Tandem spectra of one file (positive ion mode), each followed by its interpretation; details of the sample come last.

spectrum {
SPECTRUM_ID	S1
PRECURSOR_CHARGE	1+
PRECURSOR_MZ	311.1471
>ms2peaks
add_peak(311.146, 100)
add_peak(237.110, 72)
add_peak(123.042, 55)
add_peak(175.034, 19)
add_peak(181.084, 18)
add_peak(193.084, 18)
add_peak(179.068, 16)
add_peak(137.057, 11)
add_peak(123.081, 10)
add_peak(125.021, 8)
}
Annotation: Fragment formulas: 237.110 C11H18NaO4+, 181.084 C8H14NaO3+, 123.042 C5H8NaO2+. C14H24NaO6+; most likely C14H24O6 as [M+Na]+. No structure assigned. Confidence 0.83. RT 7.3 min.

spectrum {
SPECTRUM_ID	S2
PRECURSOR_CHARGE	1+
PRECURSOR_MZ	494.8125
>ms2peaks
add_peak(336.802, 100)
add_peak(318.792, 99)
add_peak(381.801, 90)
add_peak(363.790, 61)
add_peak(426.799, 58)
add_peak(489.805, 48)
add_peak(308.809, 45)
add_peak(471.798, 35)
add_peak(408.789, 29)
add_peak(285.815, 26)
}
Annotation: Reads as inorganic or metal-containing ion. Confidence 0.80. RT 4.8 min.

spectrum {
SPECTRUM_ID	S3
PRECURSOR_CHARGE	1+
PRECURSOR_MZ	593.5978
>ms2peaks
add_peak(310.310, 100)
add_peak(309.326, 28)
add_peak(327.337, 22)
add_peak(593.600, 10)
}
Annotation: Assigned ions: 310.310 C20H40NO+, 309.326 C20H41N2+. Tentatively CCCCCCCCCCCCCCCCCC(=O)NCCNC(=O)CCCCCCCCCCCCCCCCC or a related isomer (C38H76N2O2, [M+H]+). Likely class: Fatty Acyls. Confidence 0.58. RT 6.9 min.
Candidates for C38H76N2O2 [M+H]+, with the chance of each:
  CCCCCCCCCCCCCCCCCC(=O)NCCNC(=O)CCCCCCCCCCCCCCCCC (58%)
  something else (42%)

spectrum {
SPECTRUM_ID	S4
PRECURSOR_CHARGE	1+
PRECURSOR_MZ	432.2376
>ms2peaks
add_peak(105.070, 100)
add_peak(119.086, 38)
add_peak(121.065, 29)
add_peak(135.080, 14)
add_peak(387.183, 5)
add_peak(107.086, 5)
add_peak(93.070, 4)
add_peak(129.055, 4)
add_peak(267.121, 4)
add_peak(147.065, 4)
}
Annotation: Best ion formula, uncertain: C24H34NO6+. Confidence 0.85. RT 4.3 min.

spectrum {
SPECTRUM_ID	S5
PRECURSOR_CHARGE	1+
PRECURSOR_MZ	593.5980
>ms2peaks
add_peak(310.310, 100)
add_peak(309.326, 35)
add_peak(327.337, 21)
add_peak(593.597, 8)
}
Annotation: Tentatively CCCCCCCCCCCCCCCCCC(=O)NCCNC(=O)CCCCCCCCCCCCCCCCC or a related isomer (C38H76N2O2, [M+H]+). Likely class: Fatty Acyls. Confidence 0.58. RT 7.2 min.
Candidates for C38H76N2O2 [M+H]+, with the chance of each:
  CCCCCCCCCCCCCCCCCC(=O)NCCNC(=O)CCCCCCCCCCCCCCCCC (58%)
  something else (42%)

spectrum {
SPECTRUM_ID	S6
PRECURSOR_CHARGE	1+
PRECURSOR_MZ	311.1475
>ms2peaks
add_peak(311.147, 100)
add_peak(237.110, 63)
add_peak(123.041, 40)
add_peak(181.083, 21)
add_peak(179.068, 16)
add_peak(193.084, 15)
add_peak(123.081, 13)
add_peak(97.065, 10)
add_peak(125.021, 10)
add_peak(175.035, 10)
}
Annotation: Assigned ions: 237.110 C11H18NaO4+, 181.083 C8H14NaO3+, 179.068 C8H12NaO3+, 123.041 C5H8NaO2+. C14H24NaO6+; most likely C14H24O6 as [M+Na]+. No structure assigned. Confidence 0.84. RT 6.7 min.

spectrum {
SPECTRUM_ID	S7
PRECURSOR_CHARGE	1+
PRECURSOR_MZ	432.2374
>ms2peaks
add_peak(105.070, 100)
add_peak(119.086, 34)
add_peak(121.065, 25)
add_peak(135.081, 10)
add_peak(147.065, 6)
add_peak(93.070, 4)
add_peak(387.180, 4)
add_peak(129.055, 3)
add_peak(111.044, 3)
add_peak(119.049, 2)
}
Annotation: Fragment formulas: 121.065 C8H9O+, 119.086 C9H11+, 105.070 C8H9+. Best ion formula, uncertain: C24H34NO6+. Confidence 0.85. RT 4.2 min.

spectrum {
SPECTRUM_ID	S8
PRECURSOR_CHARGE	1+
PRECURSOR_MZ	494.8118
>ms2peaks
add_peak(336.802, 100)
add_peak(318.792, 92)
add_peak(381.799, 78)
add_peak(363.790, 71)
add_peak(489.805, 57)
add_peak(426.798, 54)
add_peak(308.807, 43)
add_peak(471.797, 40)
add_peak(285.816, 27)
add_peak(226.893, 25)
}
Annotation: Reads as inorganic or metal-containing ion. Confidence 0.80. RT 5.0 min.

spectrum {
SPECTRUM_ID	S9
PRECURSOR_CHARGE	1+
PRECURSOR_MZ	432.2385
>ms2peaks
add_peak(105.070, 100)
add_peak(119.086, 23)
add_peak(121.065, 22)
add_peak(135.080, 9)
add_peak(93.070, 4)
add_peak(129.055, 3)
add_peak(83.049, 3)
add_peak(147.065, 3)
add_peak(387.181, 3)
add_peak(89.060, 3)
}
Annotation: Main product ions: 119.086 C9H11+, 105.070 C8H9+. Best ion formula, uncertain: C24H34NO6+. Confidence 0.85. RT 3.9 min.

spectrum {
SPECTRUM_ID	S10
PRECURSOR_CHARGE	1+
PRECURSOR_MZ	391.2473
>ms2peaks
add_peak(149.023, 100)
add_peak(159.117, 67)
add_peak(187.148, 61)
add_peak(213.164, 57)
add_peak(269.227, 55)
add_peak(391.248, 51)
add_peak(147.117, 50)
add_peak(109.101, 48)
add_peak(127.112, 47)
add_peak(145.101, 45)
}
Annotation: Formula candidates: C23H35O5+ 0.87. Under C23H35O5+: main product ions: 159.117 C12H15+, 149.023 C8H5O3+. RT 4.6 min.

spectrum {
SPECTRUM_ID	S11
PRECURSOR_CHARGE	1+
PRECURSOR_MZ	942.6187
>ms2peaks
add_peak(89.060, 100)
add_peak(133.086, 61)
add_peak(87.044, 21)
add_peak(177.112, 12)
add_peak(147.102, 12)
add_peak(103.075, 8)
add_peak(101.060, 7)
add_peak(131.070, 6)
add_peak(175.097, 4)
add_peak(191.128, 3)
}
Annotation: Small ions: 147.102 C7H15O3+, 133.086 C6H13O3+, 131.070 C6H11O3+, 103.075 C5H11O2+, 101.060 C5H9O2+, 89.060 C4H9O2+, 87.044 C4H7O2+. Often a marker: 133.086 (polyethylene glycol unit), 89.060 (polyethylene glycol unit); isomers are possible. RT 3.5 min.

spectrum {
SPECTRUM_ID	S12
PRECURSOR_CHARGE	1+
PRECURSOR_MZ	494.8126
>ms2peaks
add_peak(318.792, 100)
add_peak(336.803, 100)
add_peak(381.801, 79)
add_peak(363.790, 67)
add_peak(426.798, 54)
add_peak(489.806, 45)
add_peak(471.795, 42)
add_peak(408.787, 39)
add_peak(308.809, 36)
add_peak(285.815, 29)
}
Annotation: Reads as inorganic or metal-containing ion. Confidence 0.80. RT 5.4 min.

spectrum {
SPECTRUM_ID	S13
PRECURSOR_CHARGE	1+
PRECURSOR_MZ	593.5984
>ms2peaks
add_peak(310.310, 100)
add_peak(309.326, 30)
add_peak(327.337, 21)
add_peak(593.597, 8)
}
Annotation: Fragment formulas: 327.337 C20H43N2O+, 310.310 C20H40NO+, 309.326 C20H41N2+. Tentatively CCCCCCCCCCCCCCCCCC(=O)NCCNC(=O)CCCCCCCCCCCCCCCCC or a related isomer (C38H76N2O2, [M+H]+). Likely class: Fatty Acyls. Confidence 0.58. RT 7.1 min.
Candidates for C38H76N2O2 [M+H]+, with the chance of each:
  CCCCCCCCCCCCCCCCCC(=O)NCCNC(=O)CCCCCCCCCCCCCCCCC (58%)
  something else (42%)

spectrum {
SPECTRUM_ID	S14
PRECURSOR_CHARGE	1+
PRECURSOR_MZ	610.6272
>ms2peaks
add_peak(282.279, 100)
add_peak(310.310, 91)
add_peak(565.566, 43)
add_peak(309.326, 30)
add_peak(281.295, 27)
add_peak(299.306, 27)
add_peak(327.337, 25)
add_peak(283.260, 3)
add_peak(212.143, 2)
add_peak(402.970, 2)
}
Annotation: Best ion formula, uncertain: C38H80N3O2+. This ion alone may not settle the call. Confidence 0.60. RT 7.2 min.

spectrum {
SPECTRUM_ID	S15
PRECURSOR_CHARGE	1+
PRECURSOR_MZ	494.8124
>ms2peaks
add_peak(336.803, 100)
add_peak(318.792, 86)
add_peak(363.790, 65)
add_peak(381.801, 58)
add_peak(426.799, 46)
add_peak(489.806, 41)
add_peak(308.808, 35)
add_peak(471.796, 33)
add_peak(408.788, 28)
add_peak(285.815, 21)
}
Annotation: Reads as inorganic or metal-containing ion. Confidence 0.80. RT 5.3 min.

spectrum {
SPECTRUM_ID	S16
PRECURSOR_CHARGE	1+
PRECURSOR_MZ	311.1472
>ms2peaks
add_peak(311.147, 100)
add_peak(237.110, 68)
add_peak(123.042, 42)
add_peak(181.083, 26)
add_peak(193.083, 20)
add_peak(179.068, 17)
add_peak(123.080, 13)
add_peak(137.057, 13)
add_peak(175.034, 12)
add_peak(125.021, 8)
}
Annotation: Assigned ions: 237.110 C11H18NaO4+, 181.083 C8H14NaO3+, 123.042 C5H8NaO2+. C14H24NaO6+; most likely C14H24O6 as [M+Na]+. No structure assigned. Confidence 0.84. RT 6.9 min.

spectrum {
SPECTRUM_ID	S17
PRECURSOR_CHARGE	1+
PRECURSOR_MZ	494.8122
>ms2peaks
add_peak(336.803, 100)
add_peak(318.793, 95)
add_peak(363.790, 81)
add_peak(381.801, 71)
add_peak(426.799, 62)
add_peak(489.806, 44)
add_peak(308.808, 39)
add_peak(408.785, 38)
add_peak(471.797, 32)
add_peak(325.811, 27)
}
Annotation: Reads as inorganic or metal-containing ion. Confidence 0.80. RT 4.9 min.

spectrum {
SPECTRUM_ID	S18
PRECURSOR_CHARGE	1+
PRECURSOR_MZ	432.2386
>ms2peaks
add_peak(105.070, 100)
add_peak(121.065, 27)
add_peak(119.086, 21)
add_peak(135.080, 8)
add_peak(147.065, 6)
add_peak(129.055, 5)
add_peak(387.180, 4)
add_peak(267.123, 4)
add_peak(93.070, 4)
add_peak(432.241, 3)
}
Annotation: Assigned ions: 121.065 C8H9O+, 105.070 C8H9+. Best ion formula, uncertain: C24H34NO6+. Confidence 0.85. RT 4.4 min.

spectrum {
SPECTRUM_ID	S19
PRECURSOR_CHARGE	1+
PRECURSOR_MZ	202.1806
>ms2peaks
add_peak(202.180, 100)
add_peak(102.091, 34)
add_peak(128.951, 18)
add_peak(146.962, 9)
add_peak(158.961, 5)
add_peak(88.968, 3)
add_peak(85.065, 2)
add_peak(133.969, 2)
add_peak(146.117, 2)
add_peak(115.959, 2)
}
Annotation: Fragments: 102.091 C5H12NO+, 85.065 C5H9O+. C11H24NO2+; most likely C11H23NO2 as [M+H]+. No structure assigned. RT 5.1 min.

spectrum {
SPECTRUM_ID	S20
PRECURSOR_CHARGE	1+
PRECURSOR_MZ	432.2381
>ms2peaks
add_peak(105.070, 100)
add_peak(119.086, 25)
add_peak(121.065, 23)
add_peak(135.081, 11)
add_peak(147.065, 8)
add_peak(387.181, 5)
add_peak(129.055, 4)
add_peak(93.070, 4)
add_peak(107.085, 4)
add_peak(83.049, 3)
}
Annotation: Main product ions: 121.065 C8H9O+, 119.086 C9H11+, 105.070 C8H9+. Best ion formula, uncertain: C24H34NO6+. Confidence 0.85. RT 4.1 min.

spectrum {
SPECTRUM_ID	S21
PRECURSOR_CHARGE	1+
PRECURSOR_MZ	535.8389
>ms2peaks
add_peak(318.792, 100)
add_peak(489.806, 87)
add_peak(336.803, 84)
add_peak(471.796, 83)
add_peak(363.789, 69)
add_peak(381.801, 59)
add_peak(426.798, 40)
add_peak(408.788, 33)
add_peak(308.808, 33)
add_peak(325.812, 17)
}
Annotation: Reads as inorganic or metal-containing ion. Confidence 0.80. RT 5.1 min.

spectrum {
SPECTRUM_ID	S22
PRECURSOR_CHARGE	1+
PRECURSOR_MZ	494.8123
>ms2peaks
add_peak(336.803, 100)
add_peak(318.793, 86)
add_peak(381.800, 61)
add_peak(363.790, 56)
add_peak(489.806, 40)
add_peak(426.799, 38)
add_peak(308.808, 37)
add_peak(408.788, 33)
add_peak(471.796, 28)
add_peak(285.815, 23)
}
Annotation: Reads as inorganic or metal-containing ion. Confidence 0.80. RT 5.4 min.

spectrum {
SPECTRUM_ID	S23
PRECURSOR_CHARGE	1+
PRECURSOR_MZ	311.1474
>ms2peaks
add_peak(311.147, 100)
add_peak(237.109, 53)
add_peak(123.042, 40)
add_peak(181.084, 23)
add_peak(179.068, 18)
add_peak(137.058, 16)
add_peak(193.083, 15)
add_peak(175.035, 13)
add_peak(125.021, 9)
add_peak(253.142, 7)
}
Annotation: Main product ions: 237.109 C11H18NaO4+, 123.042 C5H8NaO2+. C14H24NaO6+; most likely C14H24O6 as [M+Na]+. No structure assigned. Confidence 0.85. RT 7.4 min.

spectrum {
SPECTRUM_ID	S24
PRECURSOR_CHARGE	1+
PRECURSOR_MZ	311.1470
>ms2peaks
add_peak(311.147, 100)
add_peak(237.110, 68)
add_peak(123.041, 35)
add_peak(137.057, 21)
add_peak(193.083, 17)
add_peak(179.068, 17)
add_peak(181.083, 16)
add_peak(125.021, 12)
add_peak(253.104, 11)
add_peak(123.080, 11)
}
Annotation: Peaks explained: 237.110 C11H18NaO4+, 193.083 C9H14NaO3+, 181.083 C8H14NaO3+, 179.068 C8H12NaO3+, 137.057 C6H10NaO2+, 123.041 C5H8NaO2+. C14H24NaO6+; most likely C14H24O6 as [M+Na]+. No structure assigned. Confidence 0.84. RT 7.0 min.

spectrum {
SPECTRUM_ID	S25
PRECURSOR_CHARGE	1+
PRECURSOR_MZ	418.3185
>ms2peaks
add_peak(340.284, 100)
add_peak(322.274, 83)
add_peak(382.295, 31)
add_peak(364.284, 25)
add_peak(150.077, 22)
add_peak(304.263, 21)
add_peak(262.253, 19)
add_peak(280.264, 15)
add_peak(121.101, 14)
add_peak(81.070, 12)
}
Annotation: Formula candidates: C22H44NO6+ 0.11. Small ions: 150.077 C6H8N5+, 121.101 C9H13+, 81.070 C6H9+. RT 3.8 min.

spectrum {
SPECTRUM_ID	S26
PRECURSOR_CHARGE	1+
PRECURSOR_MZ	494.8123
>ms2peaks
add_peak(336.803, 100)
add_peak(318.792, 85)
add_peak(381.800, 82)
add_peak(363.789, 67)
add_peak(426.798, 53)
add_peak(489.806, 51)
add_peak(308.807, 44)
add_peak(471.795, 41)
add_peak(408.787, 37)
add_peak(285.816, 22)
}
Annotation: Reads as inorganic or metal-containing ion. Confidence 0.80. RT 5.1 min.

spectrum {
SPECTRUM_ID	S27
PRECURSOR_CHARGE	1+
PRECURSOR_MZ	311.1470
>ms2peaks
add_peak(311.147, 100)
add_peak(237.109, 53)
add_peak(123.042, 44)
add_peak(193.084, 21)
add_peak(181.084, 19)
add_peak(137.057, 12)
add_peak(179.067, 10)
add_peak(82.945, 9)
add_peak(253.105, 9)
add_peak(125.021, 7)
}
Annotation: Main product ions: 237.109 C11H18NaO4+, 193.084 C9H14NaO3+, 181.084 C8H14NaO3+, 179.067 C8H12NaO3+, 137.057 C6H10NaO2+, 123.042 C5H8NaO2+. C14H24NaO6+; most likely C14H24O6 as [M+Na]+. No structure assigned. Confidence 0.84. RT 7.0 min.

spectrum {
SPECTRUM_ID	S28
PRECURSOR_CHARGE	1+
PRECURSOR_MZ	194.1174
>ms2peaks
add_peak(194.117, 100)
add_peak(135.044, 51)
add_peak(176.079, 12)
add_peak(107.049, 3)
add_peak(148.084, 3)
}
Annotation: Best ion formula, uncertain: C11H16NO2+. Confidence 0.88. RT 4.7 min.

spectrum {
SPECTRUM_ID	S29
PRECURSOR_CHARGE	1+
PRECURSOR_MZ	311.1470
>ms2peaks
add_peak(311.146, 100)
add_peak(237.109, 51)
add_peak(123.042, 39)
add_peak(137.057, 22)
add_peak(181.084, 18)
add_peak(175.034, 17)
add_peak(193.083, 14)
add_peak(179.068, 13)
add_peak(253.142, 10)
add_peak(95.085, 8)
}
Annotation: Main product ions: 237.109 C11H18NaO4+, 193.083 C9H14NaO3+, 181.084 C8H14NaO3+, 179.068 C8H12NaO3+, 137.057 C6H10NaO2+, 123.042 C5H8NaO2+. C14H24NaO6+; most likely C14H24O6 as [M+Na]+. No structure assigned. Confidence 0.84. RT 7.2 min.

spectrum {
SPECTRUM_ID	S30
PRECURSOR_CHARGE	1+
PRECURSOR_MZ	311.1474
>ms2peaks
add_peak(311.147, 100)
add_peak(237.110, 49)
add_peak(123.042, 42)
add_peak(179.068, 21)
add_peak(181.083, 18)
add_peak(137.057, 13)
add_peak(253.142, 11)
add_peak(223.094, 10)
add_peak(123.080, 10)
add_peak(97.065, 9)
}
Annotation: Fragments: 253.142 C12H22NaO4+, 237.110 C11H18NaO4+, 181.083 C8H14NaO3+, 179.068 C8H12NaO3+, 137.057 C6H10NaO2+, 123.042 C5H8NaO2+. C14H24NaO6+; most likely C14H24O6 as [M+Na]+. No structure assigned. Confidence 0.84. RT 6.4 min.

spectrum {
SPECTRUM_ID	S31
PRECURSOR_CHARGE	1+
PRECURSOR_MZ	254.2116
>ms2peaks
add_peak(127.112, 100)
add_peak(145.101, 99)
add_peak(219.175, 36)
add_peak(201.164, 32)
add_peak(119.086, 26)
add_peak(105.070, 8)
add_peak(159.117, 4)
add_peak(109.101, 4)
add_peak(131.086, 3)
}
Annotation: Peaks explained: 219.175 C15H23O+, 201.164 C15H21+, 127.112 C8H15O+, 119.086 C9H11+. [M+NH4]+ of C15H24O2, probably 2-methyl-6-(4-methylphenyl)heptane-2,3-diol, Cc1ccc(C(C)CCC(O)C(C)(C)O)cc1. Likely class: Prenol lipids. Confidence 0.70. RT 4.3 min.
Candidates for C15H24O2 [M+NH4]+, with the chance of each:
  2-methyl-6-(4-methylphenyl)heptane-2,3-diol, Cc1ccc(C(C)CCC(O)C(C)(C)O)cc1 (70%)
  something else (30%)

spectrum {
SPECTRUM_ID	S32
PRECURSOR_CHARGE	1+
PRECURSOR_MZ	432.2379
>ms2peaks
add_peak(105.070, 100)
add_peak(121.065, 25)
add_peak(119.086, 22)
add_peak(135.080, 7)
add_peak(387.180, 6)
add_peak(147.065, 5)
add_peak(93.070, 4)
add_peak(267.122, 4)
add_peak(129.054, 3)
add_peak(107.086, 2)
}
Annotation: Peaks explained: 121.065 C8H9O+, 105.070 C8H9+. Best ion formula, uncertain: C24H34NO6+. Confidence 0.85. RT 3.7 min.

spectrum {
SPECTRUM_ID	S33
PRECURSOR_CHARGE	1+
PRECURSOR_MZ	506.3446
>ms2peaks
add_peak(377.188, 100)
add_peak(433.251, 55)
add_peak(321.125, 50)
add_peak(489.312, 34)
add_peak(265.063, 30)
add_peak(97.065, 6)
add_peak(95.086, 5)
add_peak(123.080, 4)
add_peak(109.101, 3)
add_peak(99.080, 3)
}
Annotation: Small ions: 97.065 C6H9O+, 95.086 C7H11+. RT 6.0 min.

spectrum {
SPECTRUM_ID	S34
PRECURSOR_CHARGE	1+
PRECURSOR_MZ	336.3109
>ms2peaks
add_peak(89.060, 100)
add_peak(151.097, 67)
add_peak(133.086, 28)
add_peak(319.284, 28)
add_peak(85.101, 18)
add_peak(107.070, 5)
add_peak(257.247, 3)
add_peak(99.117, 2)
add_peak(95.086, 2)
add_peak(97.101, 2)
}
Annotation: Main product ions: 319.284 C18H39O4+, 151.097 C6H15O4+. [M+NH4]+ of C18H38O4; probably Triethylene Glycol Monododecyl Ether, CCCCCCCCCCCCOCCOCCOCCO or a near isomer. Likely class: Organooxygen compounds. Confidence 0.72. RT 5.5 min.
Candidates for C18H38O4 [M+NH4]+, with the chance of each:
  Triethylene Glycol Monododecyl Ether, CCCCCCCCCCCCOCCOCCOCCO (72%)
  2-[2-[2-(10-methylundecoxy)ethoxy]ethoxy]ethanol, CC(C)CCCCCCCCCOCCOCCOCCO (6%)
  2-[2-[2-(3-methylundecoxy)ethoxy]ethoxy]ethanol, CCCCCCCCC(C)CCOCCOCCOCCO (5%)
  2-[2-[2-(9-methylundecoxy)ethoxy]ethoxy]ethanol, CCC(C)CCCCCCCCOCCOCCOCCO (4%)
  2-[2-[2-(5-methylundecoxy)ethoxy]ethoxy]ethanol, CCCCCCC(C)CCCCOCCOCCOCCO (3%)
  something else (10%)

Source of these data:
Species: Eutypa lata
Acquired on: Q Exactive
Preparation in this study: Fungal culture extracts analysed by LC-MS on a Q Exactive.
Treatment: iron added
Extract: culture extract
Project: Fungal siderophores with iron-addition
